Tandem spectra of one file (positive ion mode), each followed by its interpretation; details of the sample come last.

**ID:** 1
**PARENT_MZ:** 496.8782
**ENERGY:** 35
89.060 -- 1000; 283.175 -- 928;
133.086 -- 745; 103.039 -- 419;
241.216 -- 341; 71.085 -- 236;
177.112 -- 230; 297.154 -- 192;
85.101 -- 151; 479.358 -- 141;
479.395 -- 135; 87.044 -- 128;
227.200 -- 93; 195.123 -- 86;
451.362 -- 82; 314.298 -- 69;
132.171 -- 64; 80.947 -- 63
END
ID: By mass alone: 133.086 C6H13O3+, 103.039 C4H7O3+, 89.060 C4H9O2+, 87.044 C4H7O2+, 85.101 C6H13+, 71.085 C5H11+. No confident formula. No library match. The spectrum may be mixed. tR 67 s.

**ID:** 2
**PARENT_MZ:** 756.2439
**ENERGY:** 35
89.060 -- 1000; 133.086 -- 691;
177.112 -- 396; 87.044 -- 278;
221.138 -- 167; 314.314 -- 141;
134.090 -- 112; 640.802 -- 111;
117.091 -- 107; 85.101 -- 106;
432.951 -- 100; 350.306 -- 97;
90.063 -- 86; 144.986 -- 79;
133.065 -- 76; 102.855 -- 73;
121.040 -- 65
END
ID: By mass alone: 133.086 C6H13O3+, 117.091 C6H13O2+, 89.060 C4H9O2+, 87.044 C4H7O2+, 85.101 C6H13+. No confident formula. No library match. tR 68 s.

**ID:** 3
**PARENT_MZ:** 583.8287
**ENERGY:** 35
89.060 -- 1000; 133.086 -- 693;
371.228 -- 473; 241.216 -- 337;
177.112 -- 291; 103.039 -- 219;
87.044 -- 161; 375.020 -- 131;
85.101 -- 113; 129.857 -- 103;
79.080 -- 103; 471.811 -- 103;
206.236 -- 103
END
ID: By mass alone: 133.086 C6H13O3+, 103.039 C4H7O3+, 89.060 C4H9O2+, 87.044 C4H7O2+, 85.101 C6H13+. No confident formula. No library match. tR 68 s.

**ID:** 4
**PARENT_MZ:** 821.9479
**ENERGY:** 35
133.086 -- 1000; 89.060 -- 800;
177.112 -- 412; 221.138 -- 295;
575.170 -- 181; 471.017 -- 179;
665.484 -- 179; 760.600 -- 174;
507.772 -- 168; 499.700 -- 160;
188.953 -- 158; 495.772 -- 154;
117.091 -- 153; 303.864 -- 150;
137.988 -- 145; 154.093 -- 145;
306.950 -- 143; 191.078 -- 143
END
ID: By mass alone: 133.086 C6H13O3+, 117.091 C6H13O2+, 89.060 C4H9O2+. No confident formula. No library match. tR 71 s.

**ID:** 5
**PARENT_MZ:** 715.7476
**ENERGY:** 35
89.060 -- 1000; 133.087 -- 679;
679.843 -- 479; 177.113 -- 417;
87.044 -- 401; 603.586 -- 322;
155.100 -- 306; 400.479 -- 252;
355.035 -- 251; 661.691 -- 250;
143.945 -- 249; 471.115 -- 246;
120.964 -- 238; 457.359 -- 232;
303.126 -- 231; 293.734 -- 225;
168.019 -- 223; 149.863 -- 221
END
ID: By mass alone: 89.060 C4H9O2+, 87.044 C4H7O2+. No confident formula. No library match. tR 75 s.

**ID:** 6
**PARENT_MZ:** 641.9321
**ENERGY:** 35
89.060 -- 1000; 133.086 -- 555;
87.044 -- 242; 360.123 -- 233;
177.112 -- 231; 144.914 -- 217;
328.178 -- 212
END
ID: By mass alone: 133.086 C6H13O3+, 89.060 C4H9O2+, 87.044 C4H7O2+. No confident formula. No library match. tR 75 s.

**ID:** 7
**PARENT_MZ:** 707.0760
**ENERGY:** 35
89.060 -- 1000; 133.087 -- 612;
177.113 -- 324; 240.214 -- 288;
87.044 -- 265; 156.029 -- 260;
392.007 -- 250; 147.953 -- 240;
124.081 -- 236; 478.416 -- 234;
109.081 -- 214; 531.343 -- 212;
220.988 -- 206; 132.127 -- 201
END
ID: By mass alone: 156.029 C6H6NO4+, 89.060 C4H9O2+, 87.044 C4H7O2+. No confident formula. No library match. tR 75 s.

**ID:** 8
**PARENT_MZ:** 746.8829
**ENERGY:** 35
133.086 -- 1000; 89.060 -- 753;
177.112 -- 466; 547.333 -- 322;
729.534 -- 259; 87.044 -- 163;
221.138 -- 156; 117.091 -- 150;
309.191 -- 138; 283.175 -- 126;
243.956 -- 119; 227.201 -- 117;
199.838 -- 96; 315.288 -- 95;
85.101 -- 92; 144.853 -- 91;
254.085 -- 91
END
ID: By mass alone: 133.086 C6H13O3+, 117.091 C6H13O2+, 89.060 C4H9O2+, 87.044 C4H7O2+, 85.101 C6H13+. No confident formula. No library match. tR 76 s.

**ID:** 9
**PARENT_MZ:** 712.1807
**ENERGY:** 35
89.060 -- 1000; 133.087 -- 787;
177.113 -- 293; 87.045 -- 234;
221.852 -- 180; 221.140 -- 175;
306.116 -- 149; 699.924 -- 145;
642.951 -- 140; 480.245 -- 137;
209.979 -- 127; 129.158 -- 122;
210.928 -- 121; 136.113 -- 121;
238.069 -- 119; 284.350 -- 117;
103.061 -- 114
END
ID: By mass alone: 89.060 C4H9O2+, 87.045 C4H7O2+. No confident formula. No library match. tR 76 s.

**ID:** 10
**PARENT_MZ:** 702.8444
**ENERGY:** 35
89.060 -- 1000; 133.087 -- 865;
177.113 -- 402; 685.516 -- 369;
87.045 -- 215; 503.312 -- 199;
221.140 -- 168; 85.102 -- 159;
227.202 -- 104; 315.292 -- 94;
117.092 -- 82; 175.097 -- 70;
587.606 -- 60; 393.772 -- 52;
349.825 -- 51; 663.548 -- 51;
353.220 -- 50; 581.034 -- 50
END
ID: By mass alone: 89.060 C4H9O2+, 85.102 C6H13+. No confident formula. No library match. tR 76 s.

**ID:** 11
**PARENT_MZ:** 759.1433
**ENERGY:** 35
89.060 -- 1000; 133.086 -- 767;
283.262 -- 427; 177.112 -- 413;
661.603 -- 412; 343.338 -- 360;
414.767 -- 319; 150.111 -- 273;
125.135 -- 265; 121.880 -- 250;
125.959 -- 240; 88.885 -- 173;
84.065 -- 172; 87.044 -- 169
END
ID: By mass alone: 133.086 C6H13O3+, 89.060 C4H9O2+, 87.044 C4H7O2+. No confident formula. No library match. tR 76 s.

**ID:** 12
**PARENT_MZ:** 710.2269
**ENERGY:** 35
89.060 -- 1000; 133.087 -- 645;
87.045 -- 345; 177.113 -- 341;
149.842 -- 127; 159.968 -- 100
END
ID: By mass alone: 89.060 C4H9O2+, 87.045 C4H7O2+. No confident formula. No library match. tR 77 s.

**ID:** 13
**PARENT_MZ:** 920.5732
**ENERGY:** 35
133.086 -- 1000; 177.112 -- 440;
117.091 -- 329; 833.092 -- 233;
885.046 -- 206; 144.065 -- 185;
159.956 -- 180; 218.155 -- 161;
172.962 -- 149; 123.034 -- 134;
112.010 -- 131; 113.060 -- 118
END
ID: By mass alone: 144.065 C6H10NO3+, 133.086 C6H13O3+, 117.091 C6H13O2+, 113.060 C6H9O2+. No confident formula. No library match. The spectrum may be mixed. tR 77 s.

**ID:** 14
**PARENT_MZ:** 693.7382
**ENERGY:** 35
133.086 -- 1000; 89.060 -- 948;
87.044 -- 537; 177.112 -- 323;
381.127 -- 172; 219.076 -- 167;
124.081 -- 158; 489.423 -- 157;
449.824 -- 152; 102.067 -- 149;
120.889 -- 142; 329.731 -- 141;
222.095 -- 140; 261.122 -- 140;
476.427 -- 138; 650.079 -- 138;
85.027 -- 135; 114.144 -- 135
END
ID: By mass alone: 133.086 C6H13O3+, 89.060 C4H9O2+, 87.044 C4H7O2+. No confident formula. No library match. tR 77 s.

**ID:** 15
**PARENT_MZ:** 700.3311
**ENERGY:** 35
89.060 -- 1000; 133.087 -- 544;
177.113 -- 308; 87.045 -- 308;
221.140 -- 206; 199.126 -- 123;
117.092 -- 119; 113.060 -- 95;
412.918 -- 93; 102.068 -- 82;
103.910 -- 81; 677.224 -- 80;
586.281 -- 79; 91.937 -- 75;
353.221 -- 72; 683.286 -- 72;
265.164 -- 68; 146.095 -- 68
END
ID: By mass alone: 117.092 C6H13O2+, 113.060 C6H9O2+, 89.060 C4H9O2+, 87.045 C4H7O2+. No confident formula. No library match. The spectrum may be mixed. tR 77 s.

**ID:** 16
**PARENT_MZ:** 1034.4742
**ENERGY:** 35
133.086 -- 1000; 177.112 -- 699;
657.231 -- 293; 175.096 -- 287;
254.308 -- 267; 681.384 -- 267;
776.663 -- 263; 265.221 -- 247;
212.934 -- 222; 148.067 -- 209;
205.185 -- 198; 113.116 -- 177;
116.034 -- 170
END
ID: By mass alone: 133.086 C6H13O3+, 116.034 C4H6NO3+. No confident formula. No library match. tR 78 s.

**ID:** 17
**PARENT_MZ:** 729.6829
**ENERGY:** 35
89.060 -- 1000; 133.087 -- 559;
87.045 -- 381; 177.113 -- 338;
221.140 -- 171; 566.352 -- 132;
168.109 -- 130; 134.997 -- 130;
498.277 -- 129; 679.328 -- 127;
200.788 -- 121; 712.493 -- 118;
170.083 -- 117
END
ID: By mass alone: 89.060 C4H9O2+, 87.045 C4H7O2+. No confident formula. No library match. tR 78 s.

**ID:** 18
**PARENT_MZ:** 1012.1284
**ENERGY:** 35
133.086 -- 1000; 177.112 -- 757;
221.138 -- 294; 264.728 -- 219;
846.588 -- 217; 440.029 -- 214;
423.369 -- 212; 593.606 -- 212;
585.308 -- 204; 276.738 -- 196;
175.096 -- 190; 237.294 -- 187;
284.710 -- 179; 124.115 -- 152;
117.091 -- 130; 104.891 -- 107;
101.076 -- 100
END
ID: By mass alone: 133.086 C6H13O3+, 117.091 C6H13O2+. No confident formula. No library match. tR 80 s.

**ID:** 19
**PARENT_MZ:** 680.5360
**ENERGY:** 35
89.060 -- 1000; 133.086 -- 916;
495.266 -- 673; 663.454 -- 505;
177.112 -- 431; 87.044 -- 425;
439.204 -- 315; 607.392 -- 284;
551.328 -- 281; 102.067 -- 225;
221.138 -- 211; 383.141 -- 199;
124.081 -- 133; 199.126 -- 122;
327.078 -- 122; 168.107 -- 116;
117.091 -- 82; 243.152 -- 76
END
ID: By mass alone: 133.086 C6H13O3+, 117.091 C6H13O2+, 89.060 C4H9O2+, 87.044 C4H7O2+. No confident formula. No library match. tR 80 s.

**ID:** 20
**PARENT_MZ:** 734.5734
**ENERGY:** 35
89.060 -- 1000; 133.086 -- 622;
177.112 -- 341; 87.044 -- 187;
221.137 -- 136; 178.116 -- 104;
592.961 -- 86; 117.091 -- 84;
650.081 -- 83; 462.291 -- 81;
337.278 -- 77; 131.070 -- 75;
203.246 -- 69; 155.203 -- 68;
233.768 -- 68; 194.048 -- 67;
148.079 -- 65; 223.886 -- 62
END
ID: By mass alone: 133.086 C6H13O3+, 131.070 C6H11O3+, 117.091 C6H13O2+, 89.060 C4H9O2+, 87.044 C4H7O2+. No confident formula. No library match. The spectrum may be mixed. tR 80 s.

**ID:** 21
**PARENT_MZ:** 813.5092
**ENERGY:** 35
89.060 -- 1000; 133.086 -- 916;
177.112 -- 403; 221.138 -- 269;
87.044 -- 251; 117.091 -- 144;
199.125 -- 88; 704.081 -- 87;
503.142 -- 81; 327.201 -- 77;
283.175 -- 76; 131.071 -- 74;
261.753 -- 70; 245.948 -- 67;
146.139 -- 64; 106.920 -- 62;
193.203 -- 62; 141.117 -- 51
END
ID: By mass alone: 133.086 C6H13O3+, 131.071 C6H11O3+, 117.091 C6H13O2+, 89.060 C4H9O2+, 87.044 C4H7O2+. No confident formula. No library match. tR 81 s.

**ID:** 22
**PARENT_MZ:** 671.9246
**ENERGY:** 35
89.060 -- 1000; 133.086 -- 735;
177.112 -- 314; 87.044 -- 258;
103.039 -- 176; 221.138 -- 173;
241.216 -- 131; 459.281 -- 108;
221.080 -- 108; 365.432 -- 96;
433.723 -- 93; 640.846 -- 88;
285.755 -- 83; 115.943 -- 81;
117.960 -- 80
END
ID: By mass alone: 133.086 C6H13O3+, 103.039 C4H7O3+, 89.060 C4H9O2+, 87.044 C4H7O2+. No confident formula. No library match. The spectrum may be mixed. tR 81 s.

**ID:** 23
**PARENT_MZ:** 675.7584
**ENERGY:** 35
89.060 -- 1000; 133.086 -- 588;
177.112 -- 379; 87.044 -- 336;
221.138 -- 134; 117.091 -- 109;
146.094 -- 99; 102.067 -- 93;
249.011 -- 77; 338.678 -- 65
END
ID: By mass alone: 133.086 C6H13O3+, 117.091 C6H13O2+, 89.060 C4H9O2+, 87.044 C4H7O2+. No confident formula. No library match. tR 82 s.

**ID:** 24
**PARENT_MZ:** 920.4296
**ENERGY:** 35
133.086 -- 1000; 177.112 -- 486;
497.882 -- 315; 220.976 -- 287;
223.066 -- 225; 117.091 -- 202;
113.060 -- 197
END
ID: By mass alone: 133.086 C6H13O3+, 117.091 C6H13O2+, 113.060 C6H9O2+. No confident formula. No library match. tR 82 s.

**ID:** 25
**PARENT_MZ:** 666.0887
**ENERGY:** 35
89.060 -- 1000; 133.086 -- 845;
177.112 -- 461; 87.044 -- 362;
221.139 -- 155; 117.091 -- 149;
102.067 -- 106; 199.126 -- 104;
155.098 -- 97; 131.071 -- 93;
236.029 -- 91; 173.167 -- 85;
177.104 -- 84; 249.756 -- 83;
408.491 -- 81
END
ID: By mass alone: 133.086 C6H13O3+, 131.071 C6H11O3+, 117.091 C6H13O2+, 89.060 C4H9O2+, 87.044 C4H7O2+. No confident formula. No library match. The spectrum may be mixed. tR 82 s.

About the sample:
Source: Homo sapiens
Acquired on: Obitrap ID-X Tribrid
Study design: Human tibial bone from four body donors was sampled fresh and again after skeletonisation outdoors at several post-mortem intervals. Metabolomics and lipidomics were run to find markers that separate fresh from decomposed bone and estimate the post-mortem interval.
Sample metadata: clinical group: deceased body donor; time: 2-10 days (fresh, pre-placement); decomposition stage: Fresh; method: reversed-phase C18, positive ESI, lipidomics; material: tibial bone
Dataset: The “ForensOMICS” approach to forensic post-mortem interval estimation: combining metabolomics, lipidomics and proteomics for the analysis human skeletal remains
